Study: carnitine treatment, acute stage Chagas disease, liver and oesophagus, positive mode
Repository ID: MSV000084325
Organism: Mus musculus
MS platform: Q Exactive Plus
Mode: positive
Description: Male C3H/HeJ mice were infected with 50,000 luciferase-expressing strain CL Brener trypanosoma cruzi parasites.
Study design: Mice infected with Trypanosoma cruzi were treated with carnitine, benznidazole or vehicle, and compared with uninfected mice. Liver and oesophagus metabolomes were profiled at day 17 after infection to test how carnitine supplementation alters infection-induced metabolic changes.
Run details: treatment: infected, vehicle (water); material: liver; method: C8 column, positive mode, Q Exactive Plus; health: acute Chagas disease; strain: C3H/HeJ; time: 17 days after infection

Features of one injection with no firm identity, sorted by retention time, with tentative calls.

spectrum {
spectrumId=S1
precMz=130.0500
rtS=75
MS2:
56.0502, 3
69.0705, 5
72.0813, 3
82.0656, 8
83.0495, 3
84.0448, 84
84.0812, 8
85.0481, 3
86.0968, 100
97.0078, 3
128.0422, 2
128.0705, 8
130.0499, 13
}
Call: Composition C5H8NO3+; not identified further. Much of the strong signal is not assigned to this ion.

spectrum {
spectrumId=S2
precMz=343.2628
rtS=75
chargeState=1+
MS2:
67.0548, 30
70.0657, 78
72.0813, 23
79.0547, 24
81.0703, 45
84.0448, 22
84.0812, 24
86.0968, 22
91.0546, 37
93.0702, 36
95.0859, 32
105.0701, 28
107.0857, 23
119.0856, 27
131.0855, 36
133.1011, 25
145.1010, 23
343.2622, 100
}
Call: By mass alone: 145.1010 C11H13+, 133.1011 C10H13+, 131.0855 C10H11+, 119.0856 C9H11+, 107.0857 C8H11+, 105.0701 C8H9+, 95.0859 C7H11+, 93.0702 C7H9+, 91.0546 C7H7+, 86.0968 C5H12N+, 84.0812 C5H10N+, 84.0448 C4H6NO+, 81.0703 C6H9+, 79.0547 C6H7+, 72.0813 C4H10N+, 70.0657 C4H8N+, 67.0548 C5H7+. No formula scored well. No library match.

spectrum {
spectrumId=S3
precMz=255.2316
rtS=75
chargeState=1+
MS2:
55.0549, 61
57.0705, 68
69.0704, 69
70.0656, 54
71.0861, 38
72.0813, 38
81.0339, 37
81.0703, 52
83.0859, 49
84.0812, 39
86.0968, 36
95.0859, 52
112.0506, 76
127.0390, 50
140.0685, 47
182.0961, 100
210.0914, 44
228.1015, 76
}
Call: By mass alone: 95.0859 C7H11+, 83.0859 C6H11+, 81.0703 C6H9+, 71.0861 C5H11+, 69.0704 C5H9+, 57.0705 C4H9+, 55.0549 C4H7+. No formula scored well. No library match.

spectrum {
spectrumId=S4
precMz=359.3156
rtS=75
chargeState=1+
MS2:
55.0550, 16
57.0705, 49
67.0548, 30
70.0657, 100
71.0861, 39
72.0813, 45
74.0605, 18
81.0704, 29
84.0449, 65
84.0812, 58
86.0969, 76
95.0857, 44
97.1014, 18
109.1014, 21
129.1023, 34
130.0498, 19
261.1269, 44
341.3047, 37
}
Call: By mass alone: 130.0498 C5H8NO3+, 109.1014 C8H13+, 97.1014 C7H13+, 95.0857 C7H11+, 86.0969 C5H12N+, 84.0812 C5H10N+, 84.0449 C4H6NO+, 81.0704 C6H9+, 74.0605 C3H8NO+, 72.0813 C4H10N+, 71.0861 C5H11+, 70.0657 C4H8N+, 67.0548 C5H7+, 57.0705 C4H9+, 55.0550 C4H7+. No formula scored well. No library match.

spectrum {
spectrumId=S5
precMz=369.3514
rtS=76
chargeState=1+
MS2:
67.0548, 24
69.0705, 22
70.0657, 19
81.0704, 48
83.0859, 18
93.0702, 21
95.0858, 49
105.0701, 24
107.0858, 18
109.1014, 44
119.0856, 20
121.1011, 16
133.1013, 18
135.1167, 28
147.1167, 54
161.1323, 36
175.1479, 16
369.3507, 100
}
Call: By mass alone: 161.1323 C12H17+, 147.1167 C11H15+, 135.1167 C10H15+, 133.1013 C10H13+, 121.1011 C9H13+, 119.0856 C9H11+, 109.1014 C8H13+, 107.0858 C8H11+, 105.0701 C8H9+, 95.0858 C7H11+, 93.0702 C7H9+, 83.0859 C6H11+, 81.0704 C6H9+, 70.0657 C4H8N+, 69.0705 C5H9+, 67.0548 C5H7+. No formula scored well. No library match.

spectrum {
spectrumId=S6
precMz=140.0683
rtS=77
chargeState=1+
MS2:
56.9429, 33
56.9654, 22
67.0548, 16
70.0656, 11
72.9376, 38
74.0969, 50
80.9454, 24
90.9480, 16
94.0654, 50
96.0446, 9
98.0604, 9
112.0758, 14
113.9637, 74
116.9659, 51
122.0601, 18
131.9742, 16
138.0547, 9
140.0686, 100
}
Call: Reads as inorganic or metal-containing ion. A better scan would help confirm this.

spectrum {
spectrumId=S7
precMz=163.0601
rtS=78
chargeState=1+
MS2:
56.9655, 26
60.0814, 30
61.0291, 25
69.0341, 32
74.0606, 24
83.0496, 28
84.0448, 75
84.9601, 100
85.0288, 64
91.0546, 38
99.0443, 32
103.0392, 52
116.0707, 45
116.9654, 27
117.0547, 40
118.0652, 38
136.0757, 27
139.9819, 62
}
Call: Precursor loses CH2O2 to 117.0547, C2H4O2 to 103.0392, CH2O2 + H2O to 99.0443. By mass alone: 117.0547 C5H9O3+, 103.0392 C4H7O3+, 99.0443 C5H7O2+, 85.0288 C4H5O2+, 84.0448 C4H6NO+, 83.0496 C5H7O+, 69.0341 C4H5O+, 61.0291 C2H5O2+. No formula scored well. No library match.

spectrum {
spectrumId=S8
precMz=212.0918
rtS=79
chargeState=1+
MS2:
56.9655, 45
67.0548, 35 (C5H7+)
69.0704, 35 (C5H9+)
70.0657, 100 (C4H8N+)
81.0703, 38 (C6H9+)
84.0812, 38 (C5H10N+)
86.0968, 47
88.0760, 31 (C4H10NO+)
95.0859, 30 (C7H11+)
98.0603, 44 (C5H8NO+)
110.0603, 42 (C6H8NO+)
111.0440, 32 (C6H7O2+)
126.0549, 35 (C6H8NO2+)
166.0859, 46 (C9H12NO2+)
172.9529, 34
188.9245, 31
193.9297, 35
212.0908, 40 (C10H14NO4+ (precursor))
}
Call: Composition C10H14NO4+; not identified further. A better scan would help confirm this.
Structure candidates for C10H13NO4 [M+H]+, most likely first: CC12C(=O)N(O)C(=O)C1(C)C1CCC2O1 6%; CC12C(O)=NC(=O)C1(CO)C1CCC2O1 5%; not listed 89%
